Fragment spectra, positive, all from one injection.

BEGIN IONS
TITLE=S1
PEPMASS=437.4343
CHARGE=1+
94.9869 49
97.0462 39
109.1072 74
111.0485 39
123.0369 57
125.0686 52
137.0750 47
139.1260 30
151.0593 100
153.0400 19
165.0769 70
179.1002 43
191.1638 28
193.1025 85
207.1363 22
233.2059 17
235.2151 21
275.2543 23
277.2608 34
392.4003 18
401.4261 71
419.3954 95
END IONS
Composition C29H57O2+; not identified further. A better scan would help confirm this. Much of the strong signal is not assigned to this ion. Retention time: 2274 s.

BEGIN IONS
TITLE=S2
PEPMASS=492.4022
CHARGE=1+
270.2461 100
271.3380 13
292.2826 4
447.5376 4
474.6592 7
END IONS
Ion formula probably C28H55NNaO4+. This ion alone may not settle the call. Retention time: 2275 s.

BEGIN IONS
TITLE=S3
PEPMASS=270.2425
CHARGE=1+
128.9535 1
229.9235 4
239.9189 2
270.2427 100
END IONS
Ion formula probably C16H32NO2+. A better scan would help confirm this. Retention time: 2278 s.

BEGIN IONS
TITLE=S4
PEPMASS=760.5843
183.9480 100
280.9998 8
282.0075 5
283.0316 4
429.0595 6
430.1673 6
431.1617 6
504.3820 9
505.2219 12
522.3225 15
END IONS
Composition C42H83NO8P+; not identified further. A better scan would help confirm this. Much of the strong signal is not assigned to this ion. Retention time: 2283 s.

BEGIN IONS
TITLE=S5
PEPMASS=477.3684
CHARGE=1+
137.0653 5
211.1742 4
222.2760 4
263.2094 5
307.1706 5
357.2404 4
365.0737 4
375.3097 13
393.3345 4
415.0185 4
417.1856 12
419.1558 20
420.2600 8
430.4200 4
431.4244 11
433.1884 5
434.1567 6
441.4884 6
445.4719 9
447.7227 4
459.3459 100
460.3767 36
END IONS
Ion formula probably C28H49N2O4+. A better scan would help confirm this. Retention time: 2293 s.

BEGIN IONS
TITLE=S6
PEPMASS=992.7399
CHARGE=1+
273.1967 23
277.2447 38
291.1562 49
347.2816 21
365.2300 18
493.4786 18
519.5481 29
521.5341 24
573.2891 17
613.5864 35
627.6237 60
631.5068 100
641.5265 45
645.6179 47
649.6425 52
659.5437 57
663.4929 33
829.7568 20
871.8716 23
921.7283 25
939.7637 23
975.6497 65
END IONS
Ion formula probably C57H102NO12+. A better scan would help confirm this. Retention time: 2296 s.

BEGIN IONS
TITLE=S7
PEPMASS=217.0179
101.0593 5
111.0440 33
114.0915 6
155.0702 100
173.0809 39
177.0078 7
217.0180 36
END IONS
Small ions: 111.0440 C6H7O2+. Retention time: 2305 s.

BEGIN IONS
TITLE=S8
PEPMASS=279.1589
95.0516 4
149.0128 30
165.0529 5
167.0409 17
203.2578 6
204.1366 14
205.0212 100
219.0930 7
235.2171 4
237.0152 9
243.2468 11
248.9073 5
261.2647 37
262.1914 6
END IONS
Composition C16H23O4+; not identified further. A better scan would help confirm this. Much of the strong signal is not assigned to this ion. Retention time: 2307 s.

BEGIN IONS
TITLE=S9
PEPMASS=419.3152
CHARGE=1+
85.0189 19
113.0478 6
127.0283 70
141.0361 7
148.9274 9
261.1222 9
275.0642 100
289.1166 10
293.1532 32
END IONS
Ion formula probably C26H43O4+. A better scan would help confirm this. Much of the strong signal is not assigned to this ion. Retention time: 2309 s.

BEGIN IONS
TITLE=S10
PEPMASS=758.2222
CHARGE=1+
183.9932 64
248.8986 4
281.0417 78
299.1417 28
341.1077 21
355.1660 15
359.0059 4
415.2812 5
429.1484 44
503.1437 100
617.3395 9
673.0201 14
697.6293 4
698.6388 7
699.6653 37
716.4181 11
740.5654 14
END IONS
Reads as siloxane background ion. A better scan would help confirm this. Retention time: 2313 s.

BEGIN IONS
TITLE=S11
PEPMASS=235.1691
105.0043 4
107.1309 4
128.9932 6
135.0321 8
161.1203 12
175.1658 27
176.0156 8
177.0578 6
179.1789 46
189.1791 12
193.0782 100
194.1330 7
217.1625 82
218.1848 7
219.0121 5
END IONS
Ion formula probably C15H23O2+. Retention time: 2314 s.

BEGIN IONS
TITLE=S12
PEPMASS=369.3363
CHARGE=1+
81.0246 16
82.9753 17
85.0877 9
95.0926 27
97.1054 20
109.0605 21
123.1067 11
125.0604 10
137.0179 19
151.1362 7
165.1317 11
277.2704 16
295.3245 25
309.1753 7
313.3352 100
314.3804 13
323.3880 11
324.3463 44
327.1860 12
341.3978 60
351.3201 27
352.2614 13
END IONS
Composition C23H45O3+; not identified further. A better scan would help confirm this. Retention time: 2323 s.

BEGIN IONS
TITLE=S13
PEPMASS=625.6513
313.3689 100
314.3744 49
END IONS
Ion formula probably C40H83N2O2+. What was isolated is the M+2 isotope of that ion. Retention time: 2338 s.

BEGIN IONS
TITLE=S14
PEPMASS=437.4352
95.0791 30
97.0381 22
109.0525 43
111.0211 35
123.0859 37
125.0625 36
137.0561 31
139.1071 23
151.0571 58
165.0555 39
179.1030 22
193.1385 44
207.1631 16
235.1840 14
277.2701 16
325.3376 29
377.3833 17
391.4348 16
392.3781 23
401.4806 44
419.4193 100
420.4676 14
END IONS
Ion formula probably C29H57O2+. A better scan would help confirm this. Much of the strong signal is not assigned to this ion. Retention time: 2339 s.

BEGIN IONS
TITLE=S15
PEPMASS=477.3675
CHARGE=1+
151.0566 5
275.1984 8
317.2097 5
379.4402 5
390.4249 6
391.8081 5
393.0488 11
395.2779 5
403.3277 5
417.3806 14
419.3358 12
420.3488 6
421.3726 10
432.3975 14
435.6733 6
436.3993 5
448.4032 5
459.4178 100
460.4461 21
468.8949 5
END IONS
Ion formula probably C28H49N2O4+. A better scan would help confirm this. Retention time: 2356 s.

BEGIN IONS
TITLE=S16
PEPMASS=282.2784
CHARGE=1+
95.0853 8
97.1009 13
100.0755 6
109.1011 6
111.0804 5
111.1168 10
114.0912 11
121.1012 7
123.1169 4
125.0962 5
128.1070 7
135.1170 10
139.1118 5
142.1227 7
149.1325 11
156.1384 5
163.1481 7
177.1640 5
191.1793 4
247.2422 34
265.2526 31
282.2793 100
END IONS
Tentatively the lipid FA 18:1 amide (C18H35NO, [M+H]+). Retention time: 2356 s.
Peaks: 282.2793 C18H36NO+ (precursor); 265.2526 C18H33O+ (NH3 lost); 247.2422 C18H31+ (H2O + NH3 lost); 156.1384 C9H18NO+ (C9H18 lost); 149.1325 C11H17+ (C7H19NO lost); 142.1227 C8H16NO+ (C10H20 lost); 139.1118 C9H15O+ (C9H21N lost); 135.1170 C10H15+ (C8H21NO lost); 128.1070 C7H14NO+ (C11H22 lost); 125.0962 C8H13O+ (C10H23N lost); 123.1169 C9H15+ (C9H21NO lost); 121.1012 C9H13+ (C9H23NO lost); 114.0912 C6H12NO+ (C12H24 lost); 111.1168 C8H15+ (C10H21NO lost); 111.0804 C7H11O+ (C11H25N lost); 109.1011 C8H13+ (C10H23NO lost); 100.0755 C5H10NO+ (C13H26 lost); 97.1009 C7H13+ (C11H23NO lost); 95.0853 C7H11+ (C11H25NO lost)

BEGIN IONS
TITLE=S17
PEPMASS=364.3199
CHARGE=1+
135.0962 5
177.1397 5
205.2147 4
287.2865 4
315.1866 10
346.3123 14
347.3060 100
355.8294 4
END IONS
Ion formula probably C23H42NO2+. A better scan would help confirm this. Much of the strong signal is not assigned to this ion. Retention time: 2360 s.

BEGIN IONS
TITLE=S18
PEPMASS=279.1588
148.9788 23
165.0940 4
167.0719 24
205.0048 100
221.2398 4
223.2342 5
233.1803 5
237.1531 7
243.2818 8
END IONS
Composition C16H23O4+; not identified further. A better scan would help confirm this. Much of the strong signal is not assigned to this ion. Retention time: 2365 s.

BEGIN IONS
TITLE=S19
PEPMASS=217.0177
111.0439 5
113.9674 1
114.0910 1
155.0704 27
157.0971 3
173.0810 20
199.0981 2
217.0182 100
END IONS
Small ions: 111.0439 C6H7O2+. Retention time: 2367 s.

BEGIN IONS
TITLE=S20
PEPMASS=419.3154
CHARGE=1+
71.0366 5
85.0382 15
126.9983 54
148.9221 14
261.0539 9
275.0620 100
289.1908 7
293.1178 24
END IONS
Ion formula probably C26H43O4+. A better scan would help confirm this. Much of the strong signal is not assigned to this ion. Retention time: 2370 s.

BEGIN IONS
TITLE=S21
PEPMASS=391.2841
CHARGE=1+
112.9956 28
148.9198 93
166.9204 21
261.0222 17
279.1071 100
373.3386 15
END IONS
Ion formula probably C24H39O4+. A better scan would help confirm this. Much of the strong signal is not assigned to this ion. Retention time: 2388 s.

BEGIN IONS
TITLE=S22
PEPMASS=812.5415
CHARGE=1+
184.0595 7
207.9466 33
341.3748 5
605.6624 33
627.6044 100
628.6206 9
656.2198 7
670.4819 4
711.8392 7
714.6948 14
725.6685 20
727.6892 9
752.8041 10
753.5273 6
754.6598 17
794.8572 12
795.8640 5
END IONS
Ion formula probably C44H79NO10P+. A better scan would help confirm this. Retention time: 2390 s.

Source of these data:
Source: Homo sapiens
MS platform: LTQ Orbitrap Velos
Preparation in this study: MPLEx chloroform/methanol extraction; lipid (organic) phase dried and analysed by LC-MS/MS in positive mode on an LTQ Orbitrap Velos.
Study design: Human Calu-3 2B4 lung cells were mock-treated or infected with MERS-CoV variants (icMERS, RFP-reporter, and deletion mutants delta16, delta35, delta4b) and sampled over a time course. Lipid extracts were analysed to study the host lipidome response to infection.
Sample metadata: time: 0 hours; material: Calu-3 2B4 cells; treatment: MERS-CoV delta4b mutant infection; method: lipidomics, positive mode
Title: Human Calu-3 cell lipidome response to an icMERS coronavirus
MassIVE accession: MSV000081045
